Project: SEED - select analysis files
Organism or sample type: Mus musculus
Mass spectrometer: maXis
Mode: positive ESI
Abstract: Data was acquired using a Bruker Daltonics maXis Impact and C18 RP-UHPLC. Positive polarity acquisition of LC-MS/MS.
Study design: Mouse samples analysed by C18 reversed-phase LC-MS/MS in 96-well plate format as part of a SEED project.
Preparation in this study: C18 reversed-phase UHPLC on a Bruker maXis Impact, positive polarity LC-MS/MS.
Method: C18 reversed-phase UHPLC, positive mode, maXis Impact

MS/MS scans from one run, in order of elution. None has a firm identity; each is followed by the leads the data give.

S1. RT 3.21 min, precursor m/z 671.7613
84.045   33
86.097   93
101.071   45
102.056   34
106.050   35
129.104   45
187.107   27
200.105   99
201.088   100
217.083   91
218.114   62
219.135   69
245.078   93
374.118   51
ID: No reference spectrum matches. No formula scored well. Fragments with one fitting formula: 129.104 C6H13N2O+, 106.050 C3H8NO3+, 102.056 C4H8NO2+, 101.071 C4H9N2O+, 86.097 C5H12N+, 84.045 C4H6NO+.

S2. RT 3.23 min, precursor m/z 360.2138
72.082   41 = C4H10N+
84.045   34 = C4H6NO+
86.098   79 = C5H12N+
102.055   59 = C4H8NO2+
110.071   30
120.081   64 = C8H10N+
129.103   30 = C6H13N2O+
132.102   85 = C6H14NO2+
146.059   20
197.130   93 = C10H17N2O2+
201.125   100 = C9H17N2O3+
215.141   22 = C10H19N2O3+
229.122   25
243.135   75 = C11H19N2O4+
ID: [M+H]+ of C16H29N3O6; a weak lead is Glu-Leu-Val, CC(C)CC(NC(=O)C(N)CCC(=O)O)C(=O)NC(C(=O)O)C(C)C or something close to it.
Possible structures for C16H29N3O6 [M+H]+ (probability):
  Val-Glu-Leu, CC(C)CC(NC(=O)C(CCC(=O)O)NC(=O)C(N)C(C)C)C(=O)O (11%)
  Glu-Leu-Val, CC(C)CC(NC(=O)C(N)CCC(=O)O)C(=O)NC(C(=O)O)C(C)C (6%)
  Val-Glu-Ile, CCC(C)C(NC(=O)C(CCC(=O)O)NC(=O)C(N)C(C)C)C(=O)O (6%)
  Glu-Val-Leu, CC(C)CC(NC(=O)C(NC(=O)C(N)CCC(=O)O)C(C)C)C(=O)O (4%)
  Glu-Ile-Val, CCC(C)C(NC(=O)C(N)CCC(=O)O)C(=O)NC(C(=O)O)C(C)C (3%)
  none of these (70%)

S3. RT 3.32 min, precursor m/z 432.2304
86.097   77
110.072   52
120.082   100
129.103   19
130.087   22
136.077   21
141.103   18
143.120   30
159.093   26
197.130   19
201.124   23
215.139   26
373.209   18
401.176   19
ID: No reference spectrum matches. No formula scored well. Fragments with one fitting formula: 159.093 C10H11N2+, 143.120 C7H15N2O+, 141.103 C7H13N2O+, 136.077 C8H10NO+, 130.087 C6H12NO2+, 129.103 C6H13N2O+, 120.082 C8H10N+, 86.097 C5H12N+.

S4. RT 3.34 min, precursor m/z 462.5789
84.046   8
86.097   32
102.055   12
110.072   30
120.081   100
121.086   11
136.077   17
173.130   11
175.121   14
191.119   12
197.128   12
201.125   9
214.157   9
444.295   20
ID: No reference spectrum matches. No formula scored well. Fragments with one fitting formula: 136.077 C8H10NO+, 120.081 C8H10N+, 102.055 C4H8NO2+, 86.097 C5H12N+, 84.046 C4H6NO+.

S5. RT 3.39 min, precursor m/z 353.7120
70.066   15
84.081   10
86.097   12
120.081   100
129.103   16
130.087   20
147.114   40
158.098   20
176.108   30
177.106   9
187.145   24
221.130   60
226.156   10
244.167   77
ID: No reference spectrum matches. No formula scored well. Fragments with one fitting formula: 120.081 C8H10N+, 86.097 C5H12N+, 84.081 C5H10N+, 70.066 C4H8N+.

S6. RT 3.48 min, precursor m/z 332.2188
84.081   5 = C5H10N+
86.097   54 = C5H12N+
87.056   5 = C3H7N2O+
110.071   5 = C5H8N3+
120.082   5 = C8H10N+
128.107   10 = C7H14NO+
136.077   5 = C8H10NO+
141.070   5 = C11H9+
173.130   100 = C8H17N2O2+
174.134   12
175.124   4 = C11H15N2+
179.036   5 = C9H7O4+
259.121   4
302.132   4
ID: [M+H]+ of C15H29N3O5; a weak lead is Ser-Ile-Leu, CCC(C)C(NC(=O)C(N)CO)C(=O)NC(CC(C)C)C(=O)O or something close to it. Class: Carboxylic acids and derivatives.
Possible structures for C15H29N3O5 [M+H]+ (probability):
  Ser-Ile-Ile, CCC(C)C(NC(=O)C(NC(=O)C(N)CO)C(C)CC)C(=O)O (16%)
  Ser-Ile-Leu, CCC(C)C(NC(=O)C(N)CO)C(=O)NC(CC(C)C)C(=O)O (10%)
  Ser-Leu-Leu, CC(C)CC(NC(=O)C(CC(C)C)NC(=O)C(N)CO)C(=O)O (4%)
  Ser-Leu-Ile, CCC(C)C(NC(=O)C(CC(C)C)NC(=O)C(N)CO)C(=O)O (4%)
  none of these (66%)

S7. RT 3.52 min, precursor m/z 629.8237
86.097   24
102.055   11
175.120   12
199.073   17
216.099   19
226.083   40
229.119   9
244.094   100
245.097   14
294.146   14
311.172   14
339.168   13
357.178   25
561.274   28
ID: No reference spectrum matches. No formula scored well. Fragments with one fitting formula: 102.055 C4H8NO2+, 86.097 C5H12N+.

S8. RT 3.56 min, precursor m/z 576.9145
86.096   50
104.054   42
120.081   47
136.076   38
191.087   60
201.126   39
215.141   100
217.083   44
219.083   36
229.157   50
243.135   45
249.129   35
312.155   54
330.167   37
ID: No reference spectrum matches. No formula scored well. Fragments with one fitting formula: 120.081 C8H10N+, 86.096 C5H12N+.

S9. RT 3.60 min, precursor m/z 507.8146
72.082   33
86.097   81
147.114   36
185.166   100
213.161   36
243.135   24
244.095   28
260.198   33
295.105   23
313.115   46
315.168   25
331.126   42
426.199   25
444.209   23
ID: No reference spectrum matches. No formula scored well. Fragments with one fitting formula: 86.097 C5H12N+, 72.082 C4H10N+.

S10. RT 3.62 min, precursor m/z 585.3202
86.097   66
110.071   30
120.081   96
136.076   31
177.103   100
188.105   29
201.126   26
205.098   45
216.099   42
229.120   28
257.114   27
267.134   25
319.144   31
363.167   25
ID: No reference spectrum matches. No formula scored well. Fragments with one fitting formula: 120.081 C8H10N+, 110.071 C5H8N3+, 86.097 C5H12N+.

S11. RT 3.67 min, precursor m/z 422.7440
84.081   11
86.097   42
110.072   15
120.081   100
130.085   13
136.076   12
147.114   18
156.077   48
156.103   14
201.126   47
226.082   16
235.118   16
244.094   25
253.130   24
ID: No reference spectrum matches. No formula scored well. Fragments with one fitting formula: 156.077 C6H10N3O2+, 120.081 C8H10N+, 86.097 C5H12N+, 84.081 C5H10N+.

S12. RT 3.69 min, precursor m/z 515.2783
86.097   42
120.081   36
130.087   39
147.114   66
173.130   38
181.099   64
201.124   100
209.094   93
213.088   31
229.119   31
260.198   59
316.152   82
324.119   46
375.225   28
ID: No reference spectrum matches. No formula scored well. Fragments with one fitting formula: 130.087 C6H12NO2+, 120.081 C8H10N+, 86.097 C5H12N+.

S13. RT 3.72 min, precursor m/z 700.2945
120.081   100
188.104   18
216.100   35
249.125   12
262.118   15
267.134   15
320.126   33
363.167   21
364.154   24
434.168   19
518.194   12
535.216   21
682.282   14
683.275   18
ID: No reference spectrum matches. Formula candidates: C31H46N3O15+ 0.28. Fragments with one fitting formula: 120.081 C8H10N+.

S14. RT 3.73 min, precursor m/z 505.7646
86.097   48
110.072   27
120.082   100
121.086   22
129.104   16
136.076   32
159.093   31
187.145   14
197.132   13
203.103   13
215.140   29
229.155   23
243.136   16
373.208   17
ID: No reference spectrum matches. No formula scored well. Fragments with one fitting formula: 159.093 C10H11N2+, 120.082 C8H10N+, 86.097 C5H12N+.

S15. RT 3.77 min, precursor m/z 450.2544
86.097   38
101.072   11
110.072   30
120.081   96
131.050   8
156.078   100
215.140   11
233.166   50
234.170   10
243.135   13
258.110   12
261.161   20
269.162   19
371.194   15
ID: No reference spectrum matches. No formula scored well. Fragments with one fitting formula: 120.081 C8H10N+, 101.072 C4H9N2O+, 86.097 C5H12N+.

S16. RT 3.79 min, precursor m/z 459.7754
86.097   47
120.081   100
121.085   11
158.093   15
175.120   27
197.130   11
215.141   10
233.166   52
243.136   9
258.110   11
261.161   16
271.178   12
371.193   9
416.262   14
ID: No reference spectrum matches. No formula scored well. Fragments with one fitting formula: 120.081 C8H10N+, 86.097 C5H12N+.

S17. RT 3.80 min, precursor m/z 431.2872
72.082   9 = C4H10N+
86.097   20 = C5H12N+
110.073   3
120.081   4
130.067   3
131.052   4
159.094   6 = C10H11N2+
173.130   100 = C8H17N2O2+
174.134   6
185.166   3
199.181   4 = C11H23N2O+
201.124   36 = C9H17N2O3+
231.171   12 = C11H23N2O3+
273.126   7
ID: Likely formula C20H38N4O6 ([M+H]+, ion C20H39N4O6+).

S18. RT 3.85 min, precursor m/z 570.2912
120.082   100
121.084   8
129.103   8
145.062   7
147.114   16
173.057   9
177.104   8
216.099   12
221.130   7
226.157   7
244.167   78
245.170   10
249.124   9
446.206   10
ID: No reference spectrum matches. No formula scored well. Fragments with one fitting formula: 129.103 C6H13N2O+, 120.082 C8H10N+.

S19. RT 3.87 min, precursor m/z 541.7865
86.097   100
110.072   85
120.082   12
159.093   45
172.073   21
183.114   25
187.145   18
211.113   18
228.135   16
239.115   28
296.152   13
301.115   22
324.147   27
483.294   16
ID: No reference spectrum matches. No formula scored well. Fragments with one fitting formula: 159.093 C10H11N2+, 120.082 C8H10N+, 86.097 C5H12N+.

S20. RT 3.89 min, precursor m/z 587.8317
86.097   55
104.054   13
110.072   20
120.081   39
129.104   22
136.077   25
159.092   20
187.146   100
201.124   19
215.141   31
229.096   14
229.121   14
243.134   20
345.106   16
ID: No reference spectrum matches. No formula scored well. Fragments with one fitting formula: 120.081 C8H10N+, 110.072 C5H8N3+, 86.097 C5H12N+.

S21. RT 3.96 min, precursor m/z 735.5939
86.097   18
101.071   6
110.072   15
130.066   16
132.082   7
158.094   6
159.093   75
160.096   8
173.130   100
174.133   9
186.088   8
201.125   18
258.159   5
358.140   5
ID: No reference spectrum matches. No formula scored well. Fragments with one fitting formula: 132.082 C9H10N+, 130.066 C9H8N+, 101.071 C4H9N2O+, 86.097 C5H12N+.

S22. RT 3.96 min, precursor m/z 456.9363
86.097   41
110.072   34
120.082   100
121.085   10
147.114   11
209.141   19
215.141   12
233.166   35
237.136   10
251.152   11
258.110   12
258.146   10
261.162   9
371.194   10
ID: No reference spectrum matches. No formula scored well. Fragments with one fitting formula: 120.082 C8H10N+, 86.097 C5H12N+.

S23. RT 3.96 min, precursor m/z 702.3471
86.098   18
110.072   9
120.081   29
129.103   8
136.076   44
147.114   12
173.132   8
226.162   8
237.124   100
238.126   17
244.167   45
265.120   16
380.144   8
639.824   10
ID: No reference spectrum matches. No formula scored well. Fragments with one fitting formula: 147.114 C6H15N2O2+, 129.103 C6H13N2O+, 120.081 C8H10N+, 86.098 C5H12N+.

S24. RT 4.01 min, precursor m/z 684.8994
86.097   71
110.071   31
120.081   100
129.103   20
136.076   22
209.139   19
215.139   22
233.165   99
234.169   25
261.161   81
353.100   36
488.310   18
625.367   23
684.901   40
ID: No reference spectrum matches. No formula scored well. Fragments with one fitting formula: 120.081 C8H10N+, 110.071 C5H8N3+, 86.097 C5H12N+.

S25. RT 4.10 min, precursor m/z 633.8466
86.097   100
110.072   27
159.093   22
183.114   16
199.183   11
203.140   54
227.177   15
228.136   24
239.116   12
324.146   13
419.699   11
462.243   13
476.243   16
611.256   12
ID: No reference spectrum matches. No formula scored well. Fragments with one fitting formula: 86.097 C5H12N+.

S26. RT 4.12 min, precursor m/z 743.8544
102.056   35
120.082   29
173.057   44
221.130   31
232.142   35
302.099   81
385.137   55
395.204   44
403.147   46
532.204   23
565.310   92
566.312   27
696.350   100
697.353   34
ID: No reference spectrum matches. No formula scored well. Fragments with one fitting formula: 120.082 C8H10N+, 102.056 C4H8NO2+.

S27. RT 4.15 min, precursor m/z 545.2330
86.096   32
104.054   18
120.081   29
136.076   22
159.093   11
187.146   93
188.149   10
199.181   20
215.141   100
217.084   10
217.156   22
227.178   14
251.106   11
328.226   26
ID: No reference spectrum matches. No formula scored well. Fragments with one fitting formula: 120.081 C8H10N+, 86.096 C5H12N+.

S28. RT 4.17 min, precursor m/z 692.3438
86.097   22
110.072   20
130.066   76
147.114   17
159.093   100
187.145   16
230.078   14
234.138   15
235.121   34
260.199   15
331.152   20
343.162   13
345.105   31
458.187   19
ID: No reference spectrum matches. No formula scored well. Fragments with one fitting formula: 130.066 C9H8N+, 86.097 C5H12N+.

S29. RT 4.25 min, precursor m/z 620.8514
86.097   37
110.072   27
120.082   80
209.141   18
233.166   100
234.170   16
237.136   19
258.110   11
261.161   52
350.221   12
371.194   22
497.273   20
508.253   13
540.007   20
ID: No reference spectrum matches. No formula scored well. Fragments with one fitting formula: 120.082 C8H10N+, 86.097 C5H12N+.
